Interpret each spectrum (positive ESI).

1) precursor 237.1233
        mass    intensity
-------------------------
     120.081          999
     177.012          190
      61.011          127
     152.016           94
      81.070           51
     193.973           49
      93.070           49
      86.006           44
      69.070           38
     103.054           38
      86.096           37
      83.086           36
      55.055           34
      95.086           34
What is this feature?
C12H17N2O3+; most likely C12H16N2O3 as [M+H]+. No structure assigned. Likely class: Carboxylic acids and derivatives. (p = 0.81). Retention 1.6 min.
Structure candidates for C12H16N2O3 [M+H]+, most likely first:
beta-Ala-Phe, NCCC(=O)NC(Cc1ccccc1)C(=O)O, p=0.05
Ala-phe, CC(N)C(=O)NC(Cc1ccccc1)C(=O)O, p=0.05
other, p=0.90
Peaks:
81.070 = C6H9+ loss of C6H8N2O3
93.070 = C7H9+ loss of C5H8N2O3
120.081 = C8H10N+ loss of C4H7NO3

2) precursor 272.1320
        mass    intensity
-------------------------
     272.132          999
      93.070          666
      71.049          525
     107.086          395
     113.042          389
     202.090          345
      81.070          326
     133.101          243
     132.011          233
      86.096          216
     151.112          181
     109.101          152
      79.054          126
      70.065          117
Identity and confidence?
Candidate ion formulas, none certain: C13H22NO3S+ (score 0.74, explains 100%). The first would be C13H21NO3S as [M+H]+. If C13H22NO3S+: assigned ions: 202.090 C9H16NO2S+, 151.112 C10H15O+, 133.101 C10H13+, 132.011 C4H6NO2S+, 113.042 C6H9S+, 109.101 C8H13+, 107.086 C8H11+, 93.070 C7H9+, 86.096 C5H12N+, 81.070 C6H9+, 79.054 C6H7+, 71.049 C4H7O+, 70.065 C4H8N+. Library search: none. Retention 2.3 min.

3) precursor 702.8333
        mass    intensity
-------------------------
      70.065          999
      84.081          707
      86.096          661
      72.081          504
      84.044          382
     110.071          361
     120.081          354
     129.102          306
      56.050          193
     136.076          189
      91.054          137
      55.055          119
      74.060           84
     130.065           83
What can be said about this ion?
By mass alone: 136.076 C8H10NO+, 130.065 C9H8N+, 129.102 C6H13N2O+, 120.081 C8H10N+, 110.071 C5H8N3+, 91.054 C7H7+, 86.096 C5H12N+, 84.081 C5H10N+, 84.044 C4H6NO+, 74.060 C3H8NO+, 72.081 C4H10N+, 70.065 C4H8N+, 56.050 C3H6N+, 55.055 C4H7+. No confident formula. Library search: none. Retention 2.5 min.

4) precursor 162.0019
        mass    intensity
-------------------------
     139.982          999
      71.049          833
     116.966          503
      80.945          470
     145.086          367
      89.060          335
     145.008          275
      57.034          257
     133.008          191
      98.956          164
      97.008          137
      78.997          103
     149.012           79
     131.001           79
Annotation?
No confident formula. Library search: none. Retention 1.4 min.

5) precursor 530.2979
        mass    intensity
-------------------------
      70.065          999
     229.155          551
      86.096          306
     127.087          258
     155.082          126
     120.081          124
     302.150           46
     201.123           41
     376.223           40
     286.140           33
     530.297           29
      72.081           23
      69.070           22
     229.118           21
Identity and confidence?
[M+H]+ of C27H39N5O6; a weak lead is CCC(C)C(NC(=O)C1CCCN1C(=O)CNC(=O)C1CCCN1C(=O)C(N)Cc1ccccc1)C(=O)O or something close to it. Likely class: Polypeptides. (p = 0.53). Retention 2.4 min.
Structure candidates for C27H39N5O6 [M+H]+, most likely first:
CCC(C)C(NC(=O)C1CCCN1C(=O)CNC(=O)C1CCCN1C(=O)C(N)Cc1ccccc1)C(=O)O, p=0.40
CC(C)CC(NC(=O)C1CCCN1C(=O)CNC(=O)C1CCCN1C(=O)C(N)Cc1ccccc1)C(=O)O (in silico), p=0.04
other, p=0.56
Peaks:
70.065 = C4H8N+
86.096 = C5H12N+
120.081 = C8H10N+
127.087 = C6H11N2O+
155.082 = C7H11N2O2+
201.123 = C9H17N2O3+
229.155 = C11H21N2O3+
302.150 = C16H20N3O3+
376.223 = C20H30N3O4+ loss of C7H10N2O2
530.297 = precursor

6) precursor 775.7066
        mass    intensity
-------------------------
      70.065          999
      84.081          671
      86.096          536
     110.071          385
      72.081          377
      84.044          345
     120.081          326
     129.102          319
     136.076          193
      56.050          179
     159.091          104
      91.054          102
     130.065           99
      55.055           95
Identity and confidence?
By mass alone: 159.091 C10H11N2+, 136.076 C8H10NO+, 130.065 C9H8N+, 129.102 C6H13N2O+, 120.081 C8H10N+, 110.071 C5H8N3+, 91.054 C7H7+, 86.096 C5H12N+, 84.081 C5H10N+, 84.044 C4H6NO+, 72.081 C4H10N+, 70.065 C4H8N+, 56.050 C3H6N+, 55.055 C4H7+. No confident formula. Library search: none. Retention 2.5 min.

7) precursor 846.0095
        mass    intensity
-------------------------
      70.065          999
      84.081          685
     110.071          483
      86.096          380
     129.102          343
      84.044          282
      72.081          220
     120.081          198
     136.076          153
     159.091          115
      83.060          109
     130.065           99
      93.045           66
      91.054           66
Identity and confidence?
By mass alone: 159.091 C10H11N2+, 136.076 C8H10NO+, 130.065 C9H8N+, 129.102 C6H13N2O+, 120.081 C8H10N+, 110.071 C5H8N3+, 93.045 C5H5N2+, 91.054 C7H7+, 86.096 C5H12N+, 84.081 C5H10N+, 84.044 C4H6NO+, 83.060 C4H7N2+, 72.081 C4H10N+, 70.065 C4H8N+. No confident formula. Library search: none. Retention 2.4 min.

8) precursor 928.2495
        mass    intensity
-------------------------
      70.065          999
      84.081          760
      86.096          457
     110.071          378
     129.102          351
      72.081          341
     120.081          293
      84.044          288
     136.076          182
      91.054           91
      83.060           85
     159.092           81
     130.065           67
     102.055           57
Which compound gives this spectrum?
By mass alone: 159.092 C10H11N2+, 136.076 C8H10NO+, 130.065 C9H8N+, 129.102 C6H13N2O+, 120.081 C8H10N+, 110.071 C5H8N3+, 102.055 C4H8NO2+, 91.054 C7H7+, 86.096 C5H12N+, 84.081 C5H10N+, 84.044 C4H6NO+, 83.060 C4H7N2+, 72.081 C4H10N+, 70.065 C4H8N+. No confident formula. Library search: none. Retention 2.5 min.

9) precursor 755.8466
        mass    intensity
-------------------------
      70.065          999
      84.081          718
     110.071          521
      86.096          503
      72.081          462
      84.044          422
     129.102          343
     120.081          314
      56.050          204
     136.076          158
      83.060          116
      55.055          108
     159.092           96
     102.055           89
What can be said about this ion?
By mass alone: 159.092 C10H11N2+, 136.076 C8H10NO+, 129.102 C6H13N2O+, 120.081 C8H10N+, 110.071 C5H8N3+, 102.055 C4H8NO2+, 86.096 C5H12N+, 84.081 C5H10N+, 84.044 C4H6NO+, 83.060 C4H7N2+, 72.081 C4H10N+, 70.065 C4H8N+, 56.050 C3H6N+, 55.055 C4H7+. No confident formula. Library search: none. Retention 2.4 min.

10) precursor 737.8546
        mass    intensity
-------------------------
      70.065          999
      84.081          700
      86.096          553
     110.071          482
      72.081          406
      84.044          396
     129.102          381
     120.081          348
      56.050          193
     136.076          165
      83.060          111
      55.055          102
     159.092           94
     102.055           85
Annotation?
By mass alone: 159.092 C10H11N2+, 136.076 C8H10NO+, 129.102 C6H13N2O+, 120.081 C8H10N+, 110.071 C5H8N3+, 102.055 C4H8NO2+, 86.096 C5H12N+, 84.081 C5H10N+, 84.044 C4H6NO+, 83.060 C4H7N2+, 72.081 C4H10N+, 70.065 C4H8N+, 56.050 C3H6N+, 55.055 C4H7+. No confident formula. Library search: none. Retention 2.4 min.

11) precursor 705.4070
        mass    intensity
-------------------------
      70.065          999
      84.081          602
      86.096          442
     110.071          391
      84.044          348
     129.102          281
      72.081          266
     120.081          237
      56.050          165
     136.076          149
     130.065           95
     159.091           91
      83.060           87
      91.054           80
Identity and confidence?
By mass alone: 159.091 C10H11N2+, 136.076 C8H10NO+, 130.065 C9H8N+, 129.102 C6H13N2O+, 120.081 C8H10N+, 110.071 C5H8N3+, 91.054 C7H7+, 86.096 C5H12N+, 84.081 C5H10N+, 84.044 C4H6NO+, 83.060 C4H7N2+, 72.081 C4H10N+, 70.065 C4H8N+, 56.050 C3H6N+. Candidate ion formulas, none certain: C36H57N4O10+ (score 0.14, explains 100%). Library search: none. Retention 2.4 min.

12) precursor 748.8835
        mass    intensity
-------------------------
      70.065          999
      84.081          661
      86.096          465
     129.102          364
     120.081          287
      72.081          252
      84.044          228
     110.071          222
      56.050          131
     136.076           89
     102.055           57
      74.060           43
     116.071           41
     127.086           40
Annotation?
By mass alone: 136.076 C8H10NO+, 129.102 C6H13N2O+, 120.081 C8H10N+, 110.071 C5H8N3+, 102.055 C4H8NO2+, 86.096 C5H12N+, 84.081 C5H10N+, 84.044 C4H6NO+, 72.081 C4H10N+, 70.065 C4H8N+, 56.050 C3H6N+. No confident formula. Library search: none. Retention 2.4 min.

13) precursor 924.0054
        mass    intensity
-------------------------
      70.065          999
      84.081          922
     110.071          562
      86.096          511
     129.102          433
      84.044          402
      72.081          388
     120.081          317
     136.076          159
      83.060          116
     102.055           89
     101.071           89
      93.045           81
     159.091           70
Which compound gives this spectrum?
By mass alone: 159.091 C10H11N2+, 136.076 C8H10NO+, 129.102 C6H13N2O+, 120.081 C8H10N+, 110.071 C5H8N3+, 102.055 C4H8NO2+, 101.071 C4H9N2O+, 93.045 C5H5N2+, 86.096 C5H12N+, 84.081 C5H10N+, 84.044 C4H6NO+, 83.060 C4H7N2+, 72.081 C4H10N+, 70.065 C4H8N+. No confident formula. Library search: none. Retention 2.4 min.

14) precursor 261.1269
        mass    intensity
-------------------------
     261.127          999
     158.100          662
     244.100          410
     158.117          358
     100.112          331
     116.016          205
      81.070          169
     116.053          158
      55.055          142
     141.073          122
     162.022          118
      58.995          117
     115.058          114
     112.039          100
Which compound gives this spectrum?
[M+H]+ of C11H20N2O3S; a weak lead is 2-[(2-pentyl-1,3-thiazolidine-4-carbonyl)amino]acetic acid, CCCCCC1NC(C(=O)NCC(=O)O)CS1 or something close to it. Likely class: Carboxylic acids and derivatives. (p = 0.65). Retention 2.4 min.
Structure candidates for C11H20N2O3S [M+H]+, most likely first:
2-[(2-pentyl-1,3-thiazolidine-4-carbonyl)amino]acetic acid, CCCCCC1NC(C(=O)NCC(=O)O)CS1, p=0.65
other, p=0.35
Peaks:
55.055 = C4H7+
58.995 = C2H3S+
81.070 = C6H9+ loss of C5H12N2O3S
100.112 = C6H14N+ loss of C5H7NO3S
112.039 = C5H6NO2+ loss of C6H15NOS
115.058 = C6H11S+ loss of C5H10N2O3
116.016 = C4H6NOS+ loss of C7H15NO2
116.053 = C5H10NS+ loss of C6H11NO3
141.073 = C8H13S+ loss of C3H8N2O3
158.100 = C8H16NS+ loss of C3H5NO3
158.117 = C8H16NO2+ loss of C3H5NOS
162.022 = C5H8NO3S+ loss of C6H13N
244.100 = C11H18NO3S+ loss of NH3
261.127 = precursor

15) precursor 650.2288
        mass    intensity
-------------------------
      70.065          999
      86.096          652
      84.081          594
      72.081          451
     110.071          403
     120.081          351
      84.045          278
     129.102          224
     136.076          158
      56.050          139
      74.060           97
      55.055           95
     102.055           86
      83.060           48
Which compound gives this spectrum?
Ion formula probably C34H38Cl2N5O4+. (p = 0.54). Retention 2.4 min.
Structure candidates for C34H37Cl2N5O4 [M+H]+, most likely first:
C=CC(=O)Nc1cc(-c2cc3c(cn2)cc(-c2c(Cl)c(OC)cc(OC)c2Cl)c(=O)n3CC)c(C)cc1N1CCN(CC)CC1, p=0.16
other, p=0.84
Peaks:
55.055 = C4H7+
56.050 = C3H6N+
70.065 = C4H8N+
72.081 = C4H10N+
74.060 = C3H8NO+
83.060 = C4H7N2+
84.045 = C4H6NO+
84.081 = C5H10N+
86.096 = C5H12N+
102.055 = C4H8NO2+
110.071 = C5H8N3+
120.081 = C8H10N+
129.102 = C6H13N2O+
136.076 = C8H10NO+

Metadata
Sample origin: Mus musculus
Instrument: Q Exactive
Preparation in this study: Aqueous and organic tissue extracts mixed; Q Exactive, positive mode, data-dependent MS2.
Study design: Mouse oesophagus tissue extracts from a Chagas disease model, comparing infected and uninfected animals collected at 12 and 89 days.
Material: oesophagus tissue
Method: Q Exactive, positive mode, ddMS2
Extract: aqueous and organic extracts mixed
Title: Mice GIMap Oesophagus Positive
